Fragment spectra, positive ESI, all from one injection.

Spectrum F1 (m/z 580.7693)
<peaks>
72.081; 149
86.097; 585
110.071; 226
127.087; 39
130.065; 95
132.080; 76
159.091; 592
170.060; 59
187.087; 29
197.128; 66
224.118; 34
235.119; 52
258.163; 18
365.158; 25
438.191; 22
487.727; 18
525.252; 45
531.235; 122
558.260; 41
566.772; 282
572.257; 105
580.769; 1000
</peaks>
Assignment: Small ions: 159.091 C10H11N2+, 132.080 C9H10N+, 130.065 C9H8N+, 127.087 C6H11N2O+, 110.071 C5H8N3+, 86.097 C5H12N+, 72.081 C4H10N+. Possible markers: 159.091 (tryptophan immonium), 130.065 (indole methylene), 110.071 (histidine immonium). No formula scored well. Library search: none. Observed at 7.5 min.

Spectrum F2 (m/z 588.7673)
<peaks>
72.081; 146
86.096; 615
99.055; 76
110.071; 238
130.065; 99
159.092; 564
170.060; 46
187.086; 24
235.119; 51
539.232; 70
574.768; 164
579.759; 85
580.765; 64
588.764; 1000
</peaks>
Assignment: Small ions: 159.092 C10H11N2+, 130.065 C9H8N+, 110.071 C5H8N3+, 99.055 C4H7N2O+, 86.096 C5H12N+, 72.081 C4H10N+. Possible markers: 159.092 (tryptophan immonium), 130.065 (indole methylene), 110.071 (histidine immonium). No formula scored well. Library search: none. Observed at 7.5 min.

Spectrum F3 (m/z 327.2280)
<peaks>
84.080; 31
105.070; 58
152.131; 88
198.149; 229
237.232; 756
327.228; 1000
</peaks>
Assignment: Tentative formulas, best first: C17H31N2O4+ 0.72. Top candidate: [M+H]+ of C17H30N2O4. Assuming C17H31N2O4+: fragments: 237.232 C15H29N2+, 198.149 C11H20NO2+, 105.070 C8H9+, 84.080 C5H10N+. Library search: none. Observed at 7.5 min.

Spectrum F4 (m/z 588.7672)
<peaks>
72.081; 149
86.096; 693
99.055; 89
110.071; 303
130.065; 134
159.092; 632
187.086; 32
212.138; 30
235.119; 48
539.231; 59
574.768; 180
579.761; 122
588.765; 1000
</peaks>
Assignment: Small ions: 159.092 C10H11N2+, 130.065 C9H8N+, 110.071 C5H8N3+, 99.055 C4H7N2O+, 86.096 C5H12N+, 72.081 C4H10N+. Possible markers: 159.092 (tryptophan immonium), 130.065 (indole methylene), 110.071 (histidine immonium). No formula scored well. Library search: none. Observed at 7.5 min.

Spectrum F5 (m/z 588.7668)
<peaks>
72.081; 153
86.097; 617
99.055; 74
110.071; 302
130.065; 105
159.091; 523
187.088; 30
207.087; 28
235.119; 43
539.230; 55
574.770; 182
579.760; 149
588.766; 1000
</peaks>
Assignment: Small ions: 159.091 C10H11N2+, 130.065 C9H8N+, 110.071 C5H8N3+, 99.055 C4H7N2O+, 86.097 C5H12N+, 72.081 C4H10N+. Possible markers: 159.091 (tryptophan immonium), 130.065 (indole methylene), 110.071 (histidine immonium). No formula scored well. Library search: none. Observed at 7.6 min.

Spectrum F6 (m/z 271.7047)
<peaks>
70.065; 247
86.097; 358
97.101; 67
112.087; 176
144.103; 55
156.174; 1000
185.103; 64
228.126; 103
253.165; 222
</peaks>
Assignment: Small ions: 70.065 C4H8N+. Possible markers: 70.065 (proline immonium). No formula scored well. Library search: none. Observed at 7.6 min.

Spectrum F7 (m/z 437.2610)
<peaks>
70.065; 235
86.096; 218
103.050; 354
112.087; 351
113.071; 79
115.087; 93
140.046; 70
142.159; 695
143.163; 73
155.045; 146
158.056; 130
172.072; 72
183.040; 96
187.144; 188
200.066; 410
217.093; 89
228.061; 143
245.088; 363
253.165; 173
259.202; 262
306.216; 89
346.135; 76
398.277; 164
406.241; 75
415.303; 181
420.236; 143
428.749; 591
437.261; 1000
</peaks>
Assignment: Small ions: 172.072 C6H10N3O3+, 155.045 C6H7N2O3+, 142.159 C9H20N+, 140.046 C5H6N3O2+, 115.087 C5H11N2O+, 113.071 C5H9N2O+, 112.087 C5H10N3+, 103.050 C3H7N2O2+, 86.096 C5H12N+, 70.065 C4H8N+. Possible markers: 86.096 (leucine or isoleucine immonium), 70.065 (proline immonium). No formula scored well. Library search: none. Observed at 7.7 min.

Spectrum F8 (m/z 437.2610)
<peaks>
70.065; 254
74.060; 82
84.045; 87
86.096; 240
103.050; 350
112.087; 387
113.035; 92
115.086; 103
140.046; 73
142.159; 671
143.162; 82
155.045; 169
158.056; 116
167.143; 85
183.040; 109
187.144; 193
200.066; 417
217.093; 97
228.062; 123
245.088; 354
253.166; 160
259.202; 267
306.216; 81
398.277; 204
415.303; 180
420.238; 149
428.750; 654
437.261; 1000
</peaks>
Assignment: Small ions: 167.143 C11H19O+, 155.045 C6H7N2O3+, 142.159 C9H20N+, 140.046 C5H6N3O2+, 115.086 C5H11N2O+, 112.087 C5H10N3+, 103.050 C3H7N2O2+, 86.096 C5H12N+, 84.045 C4H6NO+, 74.060 C3H8NO+, 70.065 C4H8N+. Possible markers: 86.096 (leucine or isoleucine immonium), 70.065 (proline immonium). No formula scored well. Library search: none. Observed at 7.7 min.

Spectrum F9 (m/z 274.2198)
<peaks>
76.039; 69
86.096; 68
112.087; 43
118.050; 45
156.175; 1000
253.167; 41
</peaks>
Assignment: Small ions: 156.175 C10H22N+, 86.096 C5H12N+. Tentative formulas, best first: C15H32NOS+ 0.29. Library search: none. Observed at 7.8 min.

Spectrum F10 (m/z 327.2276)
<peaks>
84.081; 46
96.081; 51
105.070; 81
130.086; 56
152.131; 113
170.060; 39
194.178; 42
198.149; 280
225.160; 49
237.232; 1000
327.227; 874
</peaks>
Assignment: Composition C17H31N2O4+; not identified further. A better scan would help confirm this. (p = 0.92). Observed at 7.8 min.
Assigned peaks: m/z 84.081 C5H10N+; m/z 96.081 C6H10N+; m/z 105.070 C8H9+; m/z 130.086 C6H12NO2+; m/z 198.149 C11H20NO2+; m/z 225.160 C12H21N2O2+; m/z 237.232 C15H29N2+ (C2H2O4 lost); m/z 327.227 precursor

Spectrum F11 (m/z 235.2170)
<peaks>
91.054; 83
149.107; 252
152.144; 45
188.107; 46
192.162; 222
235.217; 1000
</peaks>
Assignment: Ion C15H27N2+, likely [M+H]+ of C15H26N2; structure open. (p = 0.82). Observed at 7.8 min.
Assigned peaks: m/z 91.054 C7H7+; m/z 149.107 C9H13N2+ (C6H14 lost); m/z 152.144 C10H18N+ (C5H9N lost); m/z 192.162 C12H20N2+•; m/z 235.217 precursor

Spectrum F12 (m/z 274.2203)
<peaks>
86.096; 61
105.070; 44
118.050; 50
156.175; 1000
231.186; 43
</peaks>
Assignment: Ion C14H29N2O3+, likely [M+H]+ of C14H28N2O3; structure open. Class: Carboxylic acids and derivatives. What was isolated is the M+1 isotope of that ion. (p = 0.89). Observed at 7.8 min.

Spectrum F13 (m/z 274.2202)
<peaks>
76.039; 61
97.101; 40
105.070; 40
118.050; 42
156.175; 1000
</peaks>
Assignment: Ion C14H29N2O3+, likely [M+H]+ of C14H28N2O3; structure open. What was isolated is the M+1 isotope of that ion. (p = 0.90). Observed at 7.8 min.

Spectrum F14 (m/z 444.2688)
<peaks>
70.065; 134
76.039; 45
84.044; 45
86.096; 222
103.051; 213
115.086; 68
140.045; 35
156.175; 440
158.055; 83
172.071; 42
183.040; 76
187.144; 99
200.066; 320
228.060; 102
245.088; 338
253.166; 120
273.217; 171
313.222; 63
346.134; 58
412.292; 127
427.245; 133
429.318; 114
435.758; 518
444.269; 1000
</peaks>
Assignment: Small ions: 172.071 C6H10N3O3+, 156.175 C10H22N+, 140.045 C5H6N3O2+, 115.086 C5H11N2O+, 103.051 C3H7N2O2+, 86.096 C5H12N+, 84.044 C4H6NO+, 76.039 C2H6NO2+, 70.065 C4H8N+. Possible markers: 86.096 (leucine or isoleucine immonium), 70.065 (proline immonium). No formula scored well. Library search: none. Observed at 8.0 min.

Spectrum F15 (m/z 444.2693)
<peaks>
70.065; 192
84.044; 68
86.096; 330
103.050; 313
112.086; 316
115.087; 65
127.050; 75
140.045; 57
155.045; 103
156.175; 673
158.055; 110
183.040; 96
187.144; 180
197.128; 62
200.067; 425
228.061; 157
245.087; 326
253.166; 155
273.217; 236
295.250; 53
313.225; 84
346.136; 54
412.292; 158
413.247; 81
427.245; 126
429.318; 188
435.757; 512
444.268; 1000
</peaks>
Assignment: Small ions: 156.175 C10H22N+, 155.045 C6H7N2O3+, 127.050 C5H7N2O2+, 115.087 C5H11N2O+, 112.086 C5H10N3+, 103.050 C3H7N2O2+, 86.096 C5H12N+, 84.044 C4H6NO+, 70.065 C4H8N+. Possible markers: 86.096 (leucine or isoleucine immonium), 70.065 (proline immonium). No formula scored well. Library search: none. Observed at 8.0 min.

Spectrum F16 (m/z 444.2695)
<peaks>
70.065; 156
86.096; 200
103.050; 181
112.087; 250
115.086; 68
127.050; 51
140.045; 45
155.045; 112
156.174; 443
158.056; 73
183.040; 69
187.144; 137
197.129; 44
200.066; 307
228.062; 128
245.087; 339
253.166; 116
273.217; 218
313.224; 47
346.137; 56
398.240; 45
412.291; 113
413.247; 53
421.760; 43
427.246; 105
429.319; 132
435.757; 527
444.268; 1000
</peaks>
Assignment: Small ions: 156.174 C10H22N+, 155.045 C6H7N2O3+, 140.045 C5H6N3O2+, 127.050 C5H7N2O2+, 115.086 C5H11N2O+, 112.087 C5H10N3+, 103.050 C3H7N2O2+, 86.096 C5H12N+, 70.065 C4H8N+. Possible markers: 86.096 (leucine or isoleucine immonium), 70.065 (proline immonium). No formula scored well. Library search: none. Observed at 8.0 min.

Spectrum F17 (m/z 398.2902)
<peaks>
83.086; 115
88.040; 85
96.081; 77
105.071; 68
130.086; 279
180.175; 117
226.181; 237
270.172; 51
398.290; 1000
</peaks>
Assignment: Best ion formula, uncertain: C22H40NO5+. (p = 0.77). Observed at 8.1 min.
Assigned peaks: m/z 83.086 C6H11+; m/z 88.040 C3H6NO2+; m/z 96.081 C6H10N+; m/z 105.071 C8H9+; m/z 130.086 C6H12NO2+; m/z 180.175 C12H22N+; m/z 226.181 C13H24NO2+; m/z 398.290 precursor

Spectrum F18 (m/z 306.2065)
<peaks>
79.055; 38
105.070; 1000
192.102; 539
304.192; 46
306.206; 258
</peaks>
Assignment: Ion C18H28NO3+, likely [M+H]+ of C18H27NO3; structure open. (p = 0.87). Observed at 8.1 min.
Assigned peaks: m/z 105.070 C8H9+; m/z 192.102 C11H14NO2+; m/z 306.206 precursor

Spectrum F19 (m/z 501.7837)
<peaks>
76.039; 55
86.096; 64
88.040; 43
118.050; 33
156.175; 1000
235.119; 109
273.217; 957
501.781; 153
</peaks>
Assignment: Small ions: 156.175 C10H22N+, 86.096 C5H12N+, 76.039 C2H6NO2+. No formula scored well. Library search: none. Observed at 8.1 min.

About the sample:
Organism or sample type: Pseudoalteromonas
Mass spectrometer: impact II
Extract: Lyophilized
Strain: DL2-H3
Medium: agar
Dataset: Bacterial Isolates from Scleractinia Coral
